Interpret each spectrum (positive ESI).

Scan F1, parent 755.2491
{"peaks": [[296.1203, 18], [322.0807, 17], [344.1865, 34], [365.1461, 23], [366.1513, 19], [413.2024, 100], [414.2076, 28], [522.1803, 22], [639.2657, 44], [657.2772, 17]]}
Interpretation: Losses from the precursor: H3PO4 to 657.2772. RT = 1.3 min

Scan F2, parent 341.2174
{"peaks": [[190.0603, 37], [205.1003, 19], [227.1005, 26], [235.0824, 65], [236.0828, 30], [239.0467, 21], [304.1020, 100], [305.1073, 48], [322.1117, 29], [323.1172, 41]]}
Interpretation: Not annotated. RT = 1.3 min

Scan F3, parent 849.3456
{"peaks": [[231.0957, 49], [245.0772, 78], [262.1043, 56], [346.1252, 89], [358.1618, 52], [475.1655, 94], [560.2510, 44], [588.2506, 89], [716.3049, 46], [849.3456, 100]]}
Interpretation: Ion formula probably C33H53N8O18+. RT = 1.6 min

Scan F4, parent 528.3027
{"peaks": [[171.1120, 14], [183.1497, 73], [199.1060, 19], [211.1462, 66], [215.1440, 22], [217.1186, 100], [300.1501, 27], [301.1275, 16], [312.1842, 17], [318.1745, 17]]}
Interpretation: Likely formula C24H41N5O8 ([M+H]+, ion C24H42N5O8+). Likely class: Polypeptides. A better scan would help confirm this. RT = 1.8 min.
Fragment ions: 171.1120 = C8H15N2O2+; 183.1497 = C10H19N2O+; 215.1440 = C15H19O+; 217.1186 = C9H17N2O4+; 300.1501 = C8H22N5O7+; 301.1275 = C14H21O7+

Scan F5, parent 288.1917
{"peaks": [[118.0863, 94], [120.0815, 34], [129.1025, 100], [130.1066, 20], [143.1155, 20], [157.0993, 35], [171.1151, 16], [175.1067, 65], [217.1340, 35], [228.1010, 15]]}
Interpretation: Ion formula probably C13H26N3O4+. RT = 2.3 min.
Fragment ions: 118.0863 = C5H12NO2+ loss of C8H14N2O2; 120.0815 = C8H10N+ loss of C5H16N2O4; 129.1025 = C6H13N2O+ loss of C7H13NO3; 175.1067 = C7H15N2O3+ loss of C6H11NO; 217.1340 = C13H17N2O+ loss of H9NO3
Possible structures for C13H25N3O4 [M+H]+ (probability): Ile-Gly-Val, CCC(C)C(N)C(=O)NCC(=O)NC(C(=O)O)C(C)C, p=0.17; Gly-Ile-Val, CCC(C)C(NC(=O)CN)C(=O)NC(C(=O)O)C(C)C, p=0.11; Gly-Val-Ile, CCC(C)C(NC(=O)C(NC(=O)CN)C(C)C)C(=O)O, p=0.07; Leu-Gly-Val, CC(C)CC(N)C(=O)NCC(=O)NC(C(=O)O)C(C)C, p=0.05; Gly-Leu-Val, CC(C)CC(NC(=O)CN)C(=O)NC(C(=O)O)C(C)C, p=0.03; something else, p=0.57

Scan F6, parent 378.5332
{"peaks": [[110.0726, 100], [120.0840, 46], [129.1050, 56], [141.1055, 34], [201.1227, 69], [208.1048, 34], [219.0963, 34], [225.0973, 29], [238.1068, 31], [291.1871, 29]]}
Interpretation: Unassigned. RT = 2.4 min

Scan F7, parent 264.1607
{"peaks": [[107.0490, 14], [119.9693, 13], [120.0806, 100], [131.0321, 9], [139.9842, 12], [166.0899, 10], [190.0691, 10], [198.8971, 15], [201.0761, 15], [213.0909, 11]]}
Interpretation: Likely formula C15H21NO3 ([M+H]+, ion C15H22NO3+). RT = 4.5 min.
Fragment ions: 107.0490 = C7H7O+ loss of C8H15NO2; 120.0806 = C8H10N+ loss of C7H12O3
Possible structures for C15H21NO3 [M+H]+ (probability): Phe-C6:0, CCCCCC(=O)NC(Cc1ccccc1)C(=O)O, p=0.32; 2-(4-methylpentanoylamino)-3-phenylpropanoic acid, CC(C)CCC(=O)NC(Cc1ccccc1)C(=O)O, p=0.04; something else, p=0.64

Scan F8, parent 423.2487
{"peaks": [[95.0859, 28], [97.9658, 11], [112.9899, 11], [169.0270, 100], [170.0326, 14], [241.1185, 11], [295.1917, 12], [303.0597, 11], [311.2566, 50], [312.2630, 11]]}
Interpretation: Likely formula C20H39O7P ([M+H]+, ion C20H40O7P+). Likely class: Glycerophospholipids. A better scan would help confirm this. RT = 6.1 min.
Fragment ions: 95.0859 = C7H11+; 169.0270 = C4H10O5P+; 241.1185 = C9H22O5P+ loss of C11H18O2; 295.1917 = C17H27O4+ loss of C3H13O3P; 311.2566 = C19H35O3+ loss of CH5O4P
Possible structures for C20H39O7P [M+H]+ (probability): CCCCCCC=CCCCCCCCC(=O)OCC(O)COP(=O)(O)OC (in silico), p=0.15; something else, p=0.85

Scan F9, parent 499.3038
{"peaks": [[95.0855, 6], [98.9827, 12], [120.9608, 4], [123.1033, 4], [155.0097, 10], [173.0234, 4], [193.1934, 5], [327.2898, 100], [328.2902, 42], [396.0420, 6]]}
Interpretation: A weak lead: LPG 17:0, C23H47O9P, [M+H]+. RT = 6.3 min.
Fragment ions: 95.0855 = C7H11+; 155.0097 = C3H8O5P+; 327.2898 = C20H39O3+ loss of C3H9O6P

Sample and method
Source: Vibrio mediterranei and Vibrio coralliilyticus
Instrument: maXis
Material: bacterial culture
Setting: 28 °C
Method: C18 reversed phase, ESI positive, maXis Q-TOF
Treatment: coculture
Title: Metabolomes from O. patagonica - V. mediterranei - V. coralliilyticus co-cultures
Tags: Coral, vibrio, Coral bleaching
